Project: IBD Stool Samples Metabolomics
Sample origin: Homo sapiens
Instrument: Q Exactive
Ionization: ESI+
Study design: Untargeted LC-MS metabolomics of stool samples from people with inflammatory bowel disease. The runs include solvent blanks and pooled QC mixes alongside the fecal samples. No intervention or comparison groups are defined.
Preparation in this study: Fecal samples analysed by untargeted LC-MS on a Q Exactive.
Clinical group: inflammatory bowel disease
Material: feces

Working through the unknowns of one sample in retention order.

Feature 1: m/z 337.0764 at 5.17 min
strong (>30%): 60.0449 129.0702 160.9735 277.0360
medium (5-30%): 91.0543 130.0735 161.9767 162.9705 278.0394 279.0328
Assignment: Small ions: 129.0702 C10H9+, 91.0543 C7H7+, 60.0449 C2H6NO+. No formula scored well. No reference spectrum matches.

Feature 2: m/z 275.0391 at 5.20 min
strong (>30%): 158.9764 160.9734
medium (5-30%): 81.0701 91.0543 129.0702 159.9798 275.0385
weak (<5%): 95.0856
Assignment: Tentative composition C16H13Cl2+.
Annotated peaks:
  81.0701: C6H9+
  91.0543: C7H7+
  129.0702: C10H9+
  158.9764: C7H5Cl2+
  275.0385: precursor

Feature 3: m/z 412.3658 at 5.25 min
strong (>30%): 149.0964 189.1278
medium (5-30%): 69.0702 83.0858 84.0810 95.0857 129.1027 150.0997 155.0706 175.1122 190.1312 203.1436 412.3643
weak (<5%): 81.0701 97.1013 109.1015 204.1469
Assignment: Tentative composition C29H47O+. The selected precursor is its M+1 isotope peak.

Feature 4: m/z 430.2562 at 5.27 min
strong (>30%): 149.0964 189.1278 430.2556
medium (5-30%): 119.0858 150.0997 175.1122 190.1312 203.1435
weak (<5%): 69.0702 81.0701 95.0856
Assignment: Likely formula C23H37NO5 ([M+Na]+, ion C23H37NNaO5+). This ion alone may not settle the call.
Annotated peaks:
  69.0702: C5H9+
  81.0701: C6H9+
  95.0856: C7H11+
  119.0858: C9H11+
  149.0964: C10H13O+
  175.1122: C12H15O+
  189.1278: C13H17O+
  203.1435: C14H19O+
  430.2556: precursor

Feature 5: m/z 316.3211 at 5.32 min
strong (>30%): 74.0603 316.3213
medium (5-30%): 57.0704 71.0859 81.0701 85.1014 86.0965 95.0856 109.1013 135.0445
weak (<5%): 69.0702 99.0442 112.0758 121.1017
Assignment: Tentative composition C19H42NO2+.
Annotated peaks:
  57.0704: C4H9+
  69.0702: C5H9+
  71.0859: C5H11+
  74.0603: C3H8NO+
  81.0701: C6H9+
  85.1014: C6H13+
  86.0965: C5H12N+
  95.0856: C7H11+
  109.1013: C8H13+
  121.1017: C9H13+
  316.3213: precursor

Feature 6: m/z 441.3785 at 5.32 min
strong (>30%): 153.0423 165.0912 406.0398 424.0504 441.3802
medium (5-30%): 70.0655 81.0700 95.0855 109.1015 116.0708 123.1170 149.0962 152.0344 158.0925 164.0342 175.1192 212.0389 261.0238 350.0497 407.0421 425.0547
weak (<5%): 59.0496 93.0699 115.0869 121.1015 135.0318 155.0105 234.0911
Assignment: Small ions: 158.0925 C6H12N3O2+, 149.0962 C10H13O+, 123.1170 C9H15+, 116.0708 C5H10NO2+, 109.1015 C8H13+, 95.0855 C7H11+, 81.0700 C6H9+, 70.0655 C4H8N+. No formula scored well. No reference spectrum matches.

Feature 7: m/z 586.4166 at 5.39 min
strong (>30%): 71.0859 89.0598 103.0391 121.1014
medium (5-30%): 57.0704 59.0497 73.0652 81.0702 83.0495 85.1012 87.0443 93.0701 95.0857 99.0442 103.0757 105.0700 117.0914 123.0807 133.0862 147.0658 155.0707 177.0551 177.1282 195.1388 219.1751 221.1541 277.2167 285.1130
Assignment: Tentative composition C28H60NO11+.
Annotated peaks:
  57.0704: C4H9+
  59.0497: C3H7O+
  71.0859: C5H11+
  73.0652: C4H9O+
  81.0702: C6H9+
  83.0495: C5H7O+
  85.1012: C6H13+
  87.0443: C4H7O2+
  89.0598: C4H9O2+
  93.0701: C7H9+
  95.0857: C7H11+
  99.0442: C5H7O2+
  103.0391: C4H7O3+
  103.0757: C5H11O2+
  105.0700: C8H9+
  117.0914: C6H13O2+
  121.1014: C9H13+
  123.0807: C8H11O+
  133.0862: C6H13O3+
  147.0658: C6H11O4+
  155.0707: C8H11O3+
  177.0551: C10H9O3+
  177.1282: C12H17O+
  195.1388: C12H19O2+
  219.1751: C15H23O+
  221.1541: C14H21O2+
  277.2167: C18H29O2+

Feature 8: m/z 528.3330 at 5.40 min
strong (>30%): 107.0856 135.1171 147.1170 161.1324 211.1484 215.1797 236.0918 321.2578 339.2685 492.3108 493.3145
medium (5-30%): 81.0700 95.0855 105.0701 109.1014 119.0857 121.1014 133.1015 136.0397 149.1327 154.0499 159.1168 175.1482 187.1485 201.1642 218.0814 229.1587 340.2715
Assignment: Likely formula C31H45NO6 ([M+H]+, ion C31H46NO6+).
Annotated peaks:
  81.0700: C6H9+
  95.0855: C7H11+
  105.0701: C8H9+
  107.0856: C8H11+
  109.1014: C8H13+
  119.0857: C9H11+
  121.1014: C9H13+
  133.1015: C10H13+
  135.1171: C10H15+
  136.0397: C7H6NO2+
  147.1170: C11H15+
  149.1327: C11H17+
  154.0499: C7H8NO3+
  159.1168: C12H15+
  161.1324: C12H17+
  175.1482: C13H19+
  187.1485: C14H19+
  201.1642: C15H21+
  211.1484: C16H19+
  215.1797: C16H23+
  218.0814: C12H12NO3+
  229.1587: C16H21O+
  236.0918: C12H14NO4+
  321.2578: C24H33+
  339.2685: C24H35O+
  492.3108: C31H42NO4+ (loss of 2 H2O)
Ranked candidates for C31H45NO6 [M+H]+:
  0.15 CC(CCC(=O)Nc1ccc(O)c(C(=O)O)c1)C1CCC2C3CCC4CC(O)CCC4(C)C3CC(O)C12C (in silico)
  0.06 CC(CCC(=O)Nc1ccc(O)c(C(=O)O)c1)C1CCC2C3C(O)CC4CC(O)CCC4(C)C3CCC12C
  0.79 none of these

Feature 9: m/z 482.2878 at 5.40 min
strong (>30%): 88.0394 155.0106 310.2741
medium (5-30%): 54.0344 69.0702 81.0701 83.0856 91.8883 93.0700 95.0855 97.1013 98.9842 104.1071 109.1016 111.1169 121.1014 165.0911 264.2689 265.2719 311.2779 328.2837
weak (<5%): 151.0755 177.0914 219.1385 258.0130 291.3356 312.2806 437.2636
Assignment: Ranked ion formulas (unconfirmed): C22H45NO8P+ (83% of fragment height). If right, neutral C22H44NO8P, [M+H]+. If C22H45NO8P+: main product ions: 310.2741 C19H36NO2+, 264.2689 C18H34N+, 219.1385 C14H19O2+, 177.0914 C11H13O2+, 165.0911 C10H13O2+, 155.0106 C3H8O5P+, 151.0755 C9H11O2+, 121.1014 C9H13+, 111.1169 C8H15+, 109.1016 C8H13+, 104.1071 C5H14NO+, 98.9842 H4O4P+, 97.1013 C7H13+, 95.0855 C7H11+, 93.0700 C7H9+, 88.0394 C3H6NO2+, 83.0856 C6H11+, 81.0701 C6H9+, 69.0702 C5H9+, 54.0344 C3H4N+. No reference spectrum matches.

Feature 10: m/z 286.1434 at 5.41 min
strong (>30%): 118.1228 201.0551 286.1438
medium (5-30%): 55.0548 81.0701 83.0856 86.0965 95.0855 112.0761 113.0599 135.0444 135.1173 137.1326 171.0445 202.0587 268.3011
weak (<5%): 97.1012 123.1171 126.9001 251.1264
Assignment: [M+H]+ of C17H19NO3, probably Piperine, O=C(C=CC=Cc1ccc2c(c1)OCO2)N1CCCCC1. Class: Benzodioxoles.
Annotated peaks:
  55.0548: C4H7+
  81.0701: C6H9+
  83.0856: C6H11+
  86.0965: C5H12N+ from *N1CCCCC1
  95.0855: C7H11+
  97.1012: C7H13+
  112.0761: C6H10NO+ from *C(=O)N1CCCCC1
  113.0599: C6H9O2+
  123.1171: C9H15+
  135.0444: C8H7O2+
  135.1173: C10H15+
  171.0445: C11H7O2+
  201.0551: C12H9O3+ from *C(=O)C=CC=Cc1ccc2c(c1)OCO2
  286.1438: precursor
Ranked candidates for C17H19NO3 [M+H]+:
  0.89 Piperine, O=C(C=CC=Cc1ccc2c(c1)OCO2)N1CCCCC1
  0.11 none of these

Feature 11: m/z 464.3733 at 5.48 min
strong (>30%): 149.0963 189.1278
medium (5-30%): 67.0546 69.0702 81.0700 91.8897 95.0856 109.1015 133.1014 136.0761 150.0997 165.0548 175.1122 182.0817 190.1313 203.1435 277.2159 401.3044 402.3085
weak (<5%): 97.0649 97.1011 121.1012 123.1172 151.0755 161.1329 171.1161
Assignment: Likely formula C28H46O4 ([M+NH4]+, ion C28H50NO4+). Class: Prenol lipids.
Annotated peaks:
  67.0546: C5H7+
  69.0702: C5H9+
  81.0700: C6H9+
  95.0856: C7H11+
  97.0649: C6H9O+
  97.1011: C7H13+
  109.1015: C8H13+
  121.1012: C9H13+
  123.1172: C9H15+
  133.1014: C10H13+
  149.0963: C10H13O+
  151.0755: C9H11O2+
  161.1329: C12H17+
  165.0548: C9H9O3+
  171.1161: C13H15+
  175.1122: C12H15O+
  182.0817: C9H12NO3+
  189.1278: C13H17O+
  203.1435: C14H19O+
  277.2159: C18H29O2+
  401.3044: C26H41O3+ (loss of C2H9NO)

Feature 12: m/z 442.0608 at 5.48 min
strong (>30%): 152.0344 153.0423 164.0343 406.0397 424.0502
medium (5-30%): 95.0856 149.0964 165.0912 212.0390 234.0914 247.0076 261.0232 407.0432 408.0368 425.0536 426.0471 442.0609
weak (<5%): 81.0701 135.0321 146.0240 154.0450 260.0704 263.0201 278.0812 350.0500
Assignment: Mass differences fit H2O to 424.0502, 2 H2O to 406.0397. Small ions: 149.0964 C10H13O+, 95.0856 C7H11+. Ranked ion formulas (unconfirmed): C23H18Cl2NO4+ (77% of fragment height). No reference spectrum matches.

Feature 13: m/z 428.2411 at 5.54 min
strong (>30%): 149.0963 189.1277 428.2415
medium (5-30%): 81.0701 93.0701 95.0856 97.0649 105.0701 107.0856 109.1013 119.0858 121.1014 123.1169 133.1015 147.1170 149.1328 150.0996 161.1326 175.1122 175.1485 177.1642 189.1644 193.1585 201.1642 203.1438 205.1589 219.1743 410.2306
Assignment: Likely formula C23H35NO5 ([M+Na]+, ion C23H35NNaO5+). This ion alone may not settle the call.
Annotated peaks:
  81.0701: C6H9+
  93.0701: C7H9+
  95.0856: C7H11+
  97.0649: C6H9O+
  105.0701: C8H9+
  107.0856: C8H11+
  109.1013: C8H13+
  119.0858: C9H11+
  121.1014: C9H13+
  123.1169: C9H15+
  133.1015: C10H13+
  147.1170: C11H15+
  149.0963: C10H13O+
  149.1328: C11H17+
  161.1326: C12H17+
  175.1122: C12H15O+
  175.1485: C13H19+
  177.1642: C13H21+
  189.1277: C13H17O+
  189.1644: C14H21+
  193.1585: C13H21O+
  201.1642: C15H21+
  203.1438: C14H19O+
  205.1589: C14H21O+
  219.1743: C15H23O+
  410.2306: C23H33NNaO4+ (loss of H2O)
  428.2415: precursor

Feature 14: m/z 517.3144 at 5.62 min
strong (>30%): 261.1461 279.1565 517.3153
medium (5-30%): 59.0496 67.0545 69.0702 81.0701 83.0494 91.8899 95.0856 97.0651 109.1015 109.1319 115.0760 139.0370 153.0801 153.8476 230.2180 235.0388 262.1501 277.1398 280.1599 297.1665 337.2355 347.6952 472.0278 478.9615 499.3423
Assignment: Tentative composition C28H46NaO7+.
Annotated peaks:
  59.0496: C3H7O+
  67.0545: C5H7+
  69.0702: C5H9+
  81.0701: C6H9+
  83.0494: C5H7O+
  95.0856: C7H11+
  97.0651: C6H9O+
  109.1015: C8H13+
  115.0760: C6H11O2+
  139.0370: C5H8NaO3+
  261.1461: C14H22NaO3+
  279.1565: C14H24NaO4+
  337.2355: C18H34NaO4+
  517.3153: precursor

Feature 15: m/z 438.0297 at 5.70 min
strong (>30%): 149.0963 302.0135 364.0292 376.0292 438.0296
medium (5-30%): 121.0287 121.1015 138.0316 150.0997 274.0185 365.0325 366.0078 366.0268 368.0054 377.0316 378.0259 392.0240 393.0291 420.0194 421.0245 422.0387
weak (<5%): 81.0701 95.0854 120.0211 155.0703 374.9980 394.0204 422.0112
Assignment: Mass differences fit H2O to 420.0194, CH2O2 to 392.0240, C2H2O3 to 364.0292. Small ions: 149.0963 C10H13O+, 121.1015 C9H13+, 95.0854 C7H11+, 81.0701 C6H9+. No formula scored well. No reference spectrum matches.
